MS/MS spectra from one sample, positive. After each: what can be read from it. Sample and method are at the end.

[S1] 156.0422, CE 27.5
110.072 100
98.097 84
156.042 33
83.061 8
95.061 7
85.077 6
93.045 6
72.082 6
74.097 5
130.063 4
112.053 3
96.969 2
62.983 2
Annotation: Low-mass fragments fit 93.045 C5H5N2+. Formula: undetermined. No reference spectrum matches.

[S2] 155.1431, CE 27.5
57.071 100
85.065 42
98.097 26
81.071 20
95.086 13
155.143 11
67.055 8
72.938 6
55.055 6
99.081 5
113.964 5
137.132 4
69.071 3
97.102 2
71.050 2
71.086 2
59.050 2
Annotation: Ion C10H19O+, likely [M+H]+ of C10H18O; structure open.
Fragment ions: 55.055 = C4H7+ | 57.071 = C4H9+ (C6H10O lost) | 67.055 = C5H7+ (C5H12O lost) | 81.071 = C6H9+ (C4H10O lost) | 85.065 = C5H9O+ (C5H10 lost) | 95.086 = C7H11+ (C3H8O lost) | 99.081 = C6H11O+ (C4H8 lost) | 137.132 = C10H17+ (H2O lost) | 155.143 = precursor

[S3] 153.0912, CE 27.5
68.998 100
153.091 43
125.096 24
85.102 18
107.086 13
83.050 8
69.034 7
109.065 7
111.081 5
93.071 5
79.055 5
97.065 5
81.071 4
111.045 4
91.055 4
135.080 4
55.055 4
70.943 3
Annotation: Ion C9H13O2+, likely [M+H]+ of C9H12O2; structure open.
Fragment ions: 68.998 = C3HO2+ (C6H12 lost) | 69.034 = C4H5O+ (C5H8O lost) | 79.055 = C6H7+ (C3H6O2 lost) | 81.071 = C6H9+ (C3H4O2 lost) | 83.050 = C5H7O+ (C4H6O lost) | 91.055 = C7H7+ (C2H6O2 lost) | 93.071 = C7H9+ (C2H4O2 lost) | 97.065 = C6H9O+ (C3H4O lost) | 107.086 = C8H11+ (CH2O2 lost) | 109.065 = C7H9O+ (C2H4O lost) | 111.045 = C6H7O2+ (C3H6 lost) | 111.081 = C7H11O+ (C2H2O lost) | 125.096 = C8H13O+ (CO lost) | 153.091 = precursor

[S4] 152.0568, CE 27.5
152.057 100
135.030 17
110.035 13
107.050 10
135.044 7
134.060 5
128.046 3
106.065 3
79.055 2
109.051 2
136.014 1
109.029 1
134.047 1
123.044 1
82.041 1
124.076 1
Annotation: Best ion formula, uncertain: C5H6N5O+. The call may need more than this one scan.
Fragment ions: 110.035 = C4H4N3O+ (CH2N2 lost) | 134.047 = C5H4N5+ (H2O lost) | 135.030 = C5H3N4O+ (NH3 lost) | 152.057 = precursor

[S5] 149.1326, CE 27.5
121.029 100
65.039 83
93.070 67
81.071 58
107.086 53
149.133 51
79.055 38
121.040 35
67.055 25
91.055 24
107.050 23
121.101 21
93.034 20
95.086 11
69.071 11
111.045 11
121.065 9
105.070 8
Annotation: The ion is C11H17+.
Fragment ions: 65.039 = C5H5+ (C6H12 lost) | 67.055 = C5H7+ (C6H10 lost) | 69.071 = C5H9+ (C6H8 lost) | 79.055 = C6H7+ (C5H10 lost) | 81.071 = C6H9+ (C5H8 lost) | 91.055 = C7H7+ (C4H10 lost) | 93.070 = C7H9+ (C4H8 lost) | 95.086 = C7H11+ (C4H6 lost) | 105.070 = C8H9+ (C3H8 lost) | 107.086 = C8H11+ (C3H6 lost) | 121.101 = C9H13+ (C2H4 lost) | 149.133 = precursor

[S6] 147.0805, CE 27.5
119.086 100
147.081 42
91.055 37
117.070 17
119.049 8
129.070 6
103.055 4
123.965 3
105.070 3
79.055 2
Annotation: [M+H-H2O]+ of C10H12O2; best candidate, uncertain: 2,4,6-trimethylbenzoic acid, Cc1cc(C)c(C(=O)O)c(C)c1.
Structure candidates for C10H12O2 [M+H-H2O]+, most likely first: 2,4,6-trimethylbenzoic acid, Cc1cc(C)c(C(=O)O)c(C)c1: 0.52 | none of these: 0.48
Fragment ions: 91.055 = C7H7+ (C3H4O lost) | 117.070 = C9H9+ (CH2O lost) | 119.049 = C8H7O+ (C2H4 lost) | 119.086 = C9H11+ (CO lost) | 129.070 = C10H9+ (H2O lost) | 147.081 = precursor

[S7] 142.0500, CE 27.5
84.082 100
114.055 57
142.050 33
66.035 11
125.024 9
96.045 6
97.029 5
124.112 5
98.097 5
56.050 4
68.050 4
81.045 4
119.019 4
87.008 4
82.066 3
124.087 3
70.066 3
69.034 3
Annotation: Ion C6H8NO3+, likely [M+H]+ of C6H7NO3; structure open.

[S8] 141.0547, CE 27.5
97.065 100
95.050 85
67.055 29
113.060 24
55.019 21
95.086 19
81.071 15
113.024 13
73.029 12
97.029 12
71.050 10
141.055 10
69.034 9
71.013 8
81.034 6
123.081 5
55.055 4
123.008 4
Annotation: Ion C7H9O3+, likely [M+H]+ of C7H8O3; structure open.
Structure candidates for C7H8O3 [M+H]+, most likely first: 2-Methoxyhydroquinone, COc1cc(O)ccc1O: 0.14 | none of these: 0.86
Fragment ions: 55.019 = C3H3O+ (C4H6O2 lost) | 55.055 = C4H7+ (C3H2O3 lost) | 67.055 = C5H7+ (C2H2O3 lost) | 69.034 = C4H5O+ (C3H4O2 lost) | 71.013 = C3H3O2+ (C4H6O lost) | 71.050 = C4H7O+ (C3H2O2 lost) | 73.029 = C3H5O2+ (C4H4O lost) | 81.034 = C5H5O+ (C2H4O2 lost) | 95.050 = C6H7O+ (CH2O2 lost) | 97.029 = C5H5O2+ (C2H4O lost) | 97.065 = C6H9O+ (CO2 lost) | 113.024 = C5H5O3+ (C2H4 lost) | 113.060 = C6H9O2+ (CO lost) | 141.055 = precursor

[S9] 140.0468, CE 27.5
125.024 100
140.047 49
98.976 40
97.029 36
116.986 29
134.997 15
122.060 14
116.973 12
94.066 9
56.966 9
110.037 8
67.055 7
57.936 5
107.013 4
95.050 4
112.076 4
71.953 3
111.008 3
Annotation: Low-mass fragments fit 125.024 C6H5O3+, 97.029 C5H5O2+. Formula: undetermined. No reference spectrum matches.

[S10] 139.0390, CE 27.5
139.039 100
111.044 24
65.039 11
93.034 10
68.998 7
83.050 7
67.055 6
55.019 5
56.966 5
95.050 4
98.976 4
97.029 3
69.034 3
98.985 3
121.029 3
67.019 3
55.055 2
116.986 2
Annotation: Ion C7H7O3+, likely [M+H]+ of C7H6O3; structure open.
Structure candidates for C7H6O3 [M+H]+, most likely first: 3,6-dihydroxycyclohepta-2,4,6-trien-1-one, O=c1cc(O)ccc(O)c1: 0.13 | 6-methyl-4-oxopyran-2-carbaldehyde, Cc1cc(=O)cc(C=O)o1: 0.10 | 2-ethenyl-3-hydroxypyran-4-one, C=Cc1occc(=O)c1O: 0.06 | 3-ethenyl-4-hydroxypyran-2-one, C=Cc1c(O)ccoc1=O: 0.04 | none of these: 0.67
Fragment ions: 55.019 = C3H3O+ (C4H4O2 lost) | 55.055 = C4H7+ (C3O3 lost) | 65.039 = C5H5+ (C2H2O3 lost) | 67.019 = C4H3O+ (C3H4O2 lost) | 67.055 = C5H7+ (C2O3 lost) | 68.998 = C3HO2+ (C4H6O lost) | 69.034 = C4H5O+ (C3H2O2 lost) | 83.050 = C5H7O+ (C2O2 lost) | 93.034 = C6H5O+ (CH2O2 lost) | 95.050 = C6H7O+ (CO2 lost) | 97.029 = C5H5O2+ (C2H2O lost) | 111.044 = C6H7O2+ (CO lost) | 121.029 = C7H5O2+ (H2O lost) | 139.039 = precursor

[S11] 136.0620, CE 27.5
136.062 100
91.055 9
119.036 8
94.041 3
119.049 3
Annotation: The ion is C5H6N5+.

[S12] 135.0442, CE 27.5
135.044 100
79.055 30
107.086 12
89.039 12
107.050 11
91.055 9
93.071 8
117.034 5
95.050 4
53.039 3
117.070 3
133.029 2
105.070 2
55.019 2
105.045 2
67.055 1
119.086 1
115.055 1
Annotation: Ion C8H7O2+, likely [M+H]+ of C8H6O2; structure open.
Structure candidates for C8H6O2 [M+H]+, most likely first: Phthalide, O=C1OCc2ccccc21: 0.05 | cycloocta-2,5,7-triene-1,4-dione, O=c1ccccc(=O)cc1: 0.05 | 4H-1-benzofuran-2-one, O=C1C=C2CC=CC=C2O1: 0.04 | Phthalaldehyde, O=Cc1ccccc1C=O: 0.03 | none of these: 0.83
Fragment ions: 53.039 = C4H5+ (C4H2O2 lost) | 55.019 = C3H3O+ (C5H4O lost) | 79.055 = C6H7+ (C2O2 lost) | 89.039 = C7H5+ (CH2O2 lost) | 91.055 = C7H7+ (CO2 lost) | 107.050 = C7H7O+ (CO lost) | 117.034 = C8H5O+ (H2O lost) | 135.044 = precursor

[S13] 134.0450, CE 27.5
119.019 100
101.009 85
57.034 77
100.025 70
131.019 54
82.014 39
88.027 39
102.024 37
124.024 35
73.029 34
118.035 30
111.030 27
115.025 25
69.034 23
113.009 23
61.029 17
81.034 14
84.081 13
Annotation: Low-mass fragments fit 81.034 C5H5O+. Formula: undetermined. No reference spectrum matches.

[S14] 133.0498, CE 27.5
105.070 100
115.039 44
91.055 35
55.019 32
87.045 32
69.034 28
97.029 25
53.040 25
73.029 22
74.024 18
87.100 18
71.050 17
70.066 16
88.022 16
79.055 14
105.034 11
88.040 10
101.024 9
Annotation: Precursor loses H2O to 115.039, 2 H2O to 97.029, CH2O2 to 87.045, CH2O2 + H2O to 69.034. Low-mass fragments fit 115.039 C5H7O3+, 101.024 C4H5O3+, 88.040 C3H6NO2+, 87.045 C4H7O2+, 79.055 C6H7+, 74.024 C2H4NO2+, 71.050 C4H7O+. Formula: undetermined. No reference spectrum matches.

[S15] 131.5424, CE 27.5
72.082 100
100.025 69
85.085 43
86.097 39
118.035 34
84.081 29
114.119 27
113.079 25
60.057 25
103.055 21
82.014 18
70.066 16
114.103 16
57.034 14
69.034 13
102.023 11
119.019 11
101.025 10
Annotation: Formula: undetermined. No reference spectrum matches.

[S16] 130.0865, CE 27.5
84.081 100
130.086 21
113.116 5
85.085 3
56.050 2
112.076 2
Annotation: [M+H]+ of C6H11NO2; best candidate, uncertain: Pipecolic acid, O=C(O)C1CCCCN1.
Structure candidates for C6H11NO2 [M+H]+, most likely first: Pipecolic acid, O=C(O)C1CCCCN1: 0.61 | none of these: 0.39
Fragment ions: 84.081 = C5H10N+ (CH2O2 lost) | 130.086 = precursor

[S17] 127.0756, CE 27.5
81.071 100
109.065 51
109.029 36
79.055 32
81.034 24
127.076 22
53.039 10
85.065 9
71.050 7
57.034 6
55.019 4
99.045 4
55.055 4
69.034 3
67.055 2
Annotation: Ion C7H11O2+, likely [M+H]+ of C7H10O2; structure open.
Structure candidates for C7H10O2 [M+H]+, most likely first: 2-oxohept-3-enal, CCCC=CC(=O)C=O: 0.08 | 5-propylfuran-3-one, CCCC1=CC(=O)CO1: 0.06 | 2-propylbut-2-enedial, CCCC(C=O)=CC=O: 0.04 | 4-oxohept-2-enal, CCCC(=O)C=CC=O: 0.04 | none of these: 0.78
Fragment ions: 53.039 = C4H5+ (C3H6O2 lost) | 55.019 = C3H3O+ (C4H8O lost) | 57.034 = C3H5O+ (C4H6O lost) | 71.050 = C4H7O+ (C3H4O lost) | 79.055 = C6H7+ (CH4O2 lost) | 81.034 = C5H5O+ (C2H6O lost) | 81.071 = C6H9+ (CH2O2 lost) | 85.065 = C5H9O+ (C2H2O lost) | 99.045 = C5H7O2+ (C2H4 lost) | 109.065 = C7H9O+ (H2O lost) | 127.076 = precursor

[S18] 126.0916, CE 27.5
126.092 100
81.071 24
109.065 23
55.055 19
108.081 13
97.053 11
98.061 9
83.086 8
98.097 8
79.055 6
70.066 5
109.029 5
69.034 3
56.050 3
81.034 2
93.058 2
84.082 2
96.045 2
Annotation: Ion C7H12NO+, likely [M+H]+ of C7H11NO; structure open.
Structure candidates for C7H11NO [M+H]+, most likely first: 4-ethyl-3-methyl-1,2-dihydropyrrol-5-one, CCC1=C(C)CNC1=O: 0.17 | 4-propyl-1,2-dihydropyrrol-5-one, CCCC1=CCNC1=O: 0.08 | none of these: 0.75
Fragment ions: 55.055 = C4H7+ (C3H5NO lost) | 56.050 = C3H6N+ (C4H6O lost) | 69.034 = C4H5O+ (C3H7N lost) | 70.066 = C4H8N+ (C3H4O lost) | 79.055 = C6H7+ (CH5NO lost) | 81.034 = C5H5O+ (C2H7N lost) | 81.071 = C6H9+ (CH3NO lost) | 83.086 = C6H11+ (HNCO lost) | 84.082 = C5H10N+ (C2H2O lost) | 96.045 = C5H6NO+ (C2H6 lost) | 98.061 = C5H8NO+ (C2H4 lost) | 98.097 = C6H12N+ (CO lost) | 108.081 = C7H10N+ (H2O lost) | 109.065 = C7H9O+ (NH3 lost) | 126.092 = precursor

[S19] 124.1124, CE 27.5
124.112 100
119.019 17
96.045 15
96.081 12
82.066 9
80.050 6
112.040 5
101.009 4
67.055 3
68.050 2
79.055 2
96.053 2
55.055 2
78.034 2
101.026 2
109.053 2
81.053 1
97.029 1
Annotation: Best ion formula, uncertain: C8H14N+. The call may need more than this one scan.

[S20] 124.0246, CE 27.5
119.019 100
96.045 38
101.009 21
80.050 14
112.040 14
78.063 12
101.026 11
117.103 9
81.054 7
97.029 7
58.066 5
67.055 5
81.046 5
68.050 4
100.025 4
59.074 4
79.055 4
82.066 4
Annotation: Formula: undetermined. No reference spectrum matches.

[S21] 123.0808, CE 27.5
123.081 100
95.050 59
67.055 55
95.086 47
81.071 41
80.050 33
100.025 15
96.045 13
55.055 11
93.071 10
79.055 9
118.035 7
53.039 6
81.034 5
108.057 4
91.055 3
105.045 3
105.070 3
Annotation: Ion C8H11O+, likely [M+H]+ of C8H10O; structure open.
Fragment ions: 53.039 = C4H5+ (C4H6O lost) | 55.055 = C4H7+ (C4H4O lost) | 67.055 = C5H7+ (C3H4O lost) | 79.055 = C6H7+ (C2H4O lost) | 81.034 = C5H5O+ (C3H6 lost) | 81.071 = C6H9+ (C2H2O lost) | 91.055 = C7H7+ (CH4O lost) | 93.071 = C7H9+ (CH2O lost) | 95.050 = C6H7O+ (C2H4 lost) | 95.086 = C7H11+ (CO lost) | 105.070 = C8H9+ (H2O lost) | 123.081 = precursor

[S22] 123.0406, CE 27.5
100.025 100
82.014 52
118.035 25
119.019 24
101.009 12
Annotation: Probably not a sample metabolite as such: magnesium adduct ion, MgC4H7N2O+.

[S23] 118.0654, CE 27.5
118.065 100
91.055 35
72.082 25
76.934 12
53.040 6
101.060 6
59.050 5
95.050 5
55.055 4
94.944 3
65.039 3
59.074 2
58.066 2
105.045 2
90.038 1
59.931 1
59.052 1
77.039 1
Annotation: The ion is C8H8N+.

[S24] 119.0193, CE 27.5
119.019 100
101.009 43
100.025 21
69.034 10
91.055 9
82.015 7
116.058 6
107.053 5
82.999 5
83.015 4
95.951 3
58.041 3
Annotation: Probably not a sample metabolite as such: magnesium adduct ion, MgC2H7O4+.

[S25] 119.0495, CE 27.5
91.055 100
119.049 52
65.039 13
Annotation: Ion C8H7O+, likely [M+H]+ of C8H6O; structure open.
Structure candidates for C8H6O [M+H]+, most likely first: Benzofuran, c1ccc2occc2c1: 0.34 | none of these: 0.66
Fragment ions: 65.039 = C5H5+ (C3H2O lost) | 91.055 = C7H7+ (CO lost) | 119.049 = precursor

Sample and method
Source given for the study: Begonia cucullata
MS platform: Q Exactive
Data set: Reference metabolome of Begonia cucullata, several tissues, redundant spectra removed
